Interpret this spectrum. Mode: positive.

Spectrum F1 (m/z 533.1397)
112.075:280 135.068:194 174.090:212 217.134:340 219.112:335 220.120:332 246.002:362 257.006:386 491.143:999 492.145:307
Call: Candidate ion formulas, none certain: C16H31N4O12P2+ (score 0.37, explains 92%); C24H25N2O12+ (score 0.13, explains 92%).

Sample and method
Species named by the depositors: Environmental
MS platform: Agilent 6545 LC/Q-TOF
Study design: Ex vivo communities derived from human microbiome samples were incubated with a range of drugs to study microbial drug metabolism. Runs cover drug incubations in several donor communities and in GAM medium with each drug.
Title: Drug metabolism by the human gut microbiome
